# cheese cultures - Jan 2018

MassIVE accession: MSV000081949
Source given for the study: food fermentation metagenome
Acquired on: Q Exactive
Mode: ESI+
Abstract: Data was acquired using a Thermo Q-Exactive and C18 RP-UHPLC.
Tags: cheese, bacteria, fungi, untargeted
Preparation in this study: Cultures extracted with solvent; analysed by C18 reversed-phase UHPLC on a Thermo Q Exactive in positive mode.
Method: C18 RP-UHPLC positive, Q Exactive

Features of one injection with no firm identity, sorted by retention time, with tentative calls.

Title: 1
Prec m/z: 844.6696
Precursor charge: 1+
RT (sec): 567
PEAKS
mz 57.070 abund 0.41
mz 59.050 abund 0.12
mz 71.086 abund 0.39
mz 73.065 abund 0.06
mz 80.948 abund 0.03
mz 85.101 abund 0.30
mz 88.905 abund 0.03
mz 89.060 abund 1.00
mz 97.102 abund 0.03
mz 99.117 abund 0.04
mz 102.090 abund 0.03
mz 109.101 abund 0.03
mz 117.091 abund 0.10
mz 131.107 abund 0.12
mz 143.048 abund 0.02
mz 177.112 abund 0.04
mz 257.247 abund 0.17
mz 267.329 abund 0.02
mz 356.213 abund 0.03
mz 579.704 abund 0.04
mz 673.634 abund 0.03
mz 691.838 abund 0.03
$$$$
Likely formula C44H90O13 ([M+NH4]+, ion C44H94NO13+). Class: Organooxygen compounds.
Candidates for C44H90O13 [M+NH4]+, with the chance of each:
- 0.05 CCCCCCCCCCCCOCCOCCOCCOCCOCCOCCOCCOCCOCCOCCOCCOCCOCCCCCCCC
- 0.05 CCCCCCCCCCCCCCOCC(C)OCC(C)OCC(C)OCC(C)OCC(C)OCC(C)OCCOCCOCCOCCOCCOCCO
- 0.90 none of these
Fragment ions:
- m/z 57.070 C4H9+
- m/z 59.050 C3H7O+
- m/z 71.086 C5H11+
- m/z 73.065 C4H9O+
- m/z 85.101 C6H13+
- m/z 117.091 C6H13O2+
- m/z 131.107 C7H15O2+
- m/z 257.247 C16H33O2+

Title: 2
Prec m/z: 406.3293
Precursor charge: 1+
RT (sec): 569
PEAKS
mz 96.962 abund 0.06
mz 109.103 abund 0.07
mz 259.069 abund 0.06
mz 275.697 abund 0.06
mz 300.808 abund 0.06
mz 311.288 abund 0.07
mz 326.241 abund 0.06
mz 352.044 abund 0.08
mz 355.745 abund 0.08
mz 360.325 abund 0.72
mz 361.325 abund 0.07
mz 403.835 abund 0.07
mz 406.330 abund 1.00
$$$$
Tentative composition C23H45NNaO3+. Another ion of the same compound would help confirm this.
Fragment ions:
- m/z 360.325 C22H43NNaO+ (loss of CH2O2)
- m/z 406.330 C23H45NNaO3+ precursor

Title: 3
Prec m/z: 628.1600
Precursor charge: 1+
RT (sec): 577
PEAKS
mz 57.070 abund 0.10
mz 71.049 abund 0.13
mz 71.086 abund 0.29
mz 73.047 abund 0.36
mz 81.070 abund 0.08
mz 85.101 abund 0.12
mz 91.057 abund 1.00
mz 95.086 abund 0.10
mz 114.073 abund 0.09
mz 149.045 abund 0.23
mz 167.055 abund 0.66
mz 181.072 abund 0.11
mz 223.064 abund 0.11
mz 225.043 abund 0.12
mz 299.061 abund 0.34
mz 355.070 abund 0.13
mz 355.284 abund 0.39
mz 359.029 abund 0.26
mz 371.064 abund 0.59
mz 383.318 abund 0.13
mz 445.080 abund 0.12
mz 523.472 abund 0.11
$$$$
Small ions: 149.045 C5H9O5+, 95.086 C7H11+, 85.101 C6H13+, 81.070 C6H9+, 71.086 C5H11+, 71.049 C4H7O+, 57.070 C4H9+.
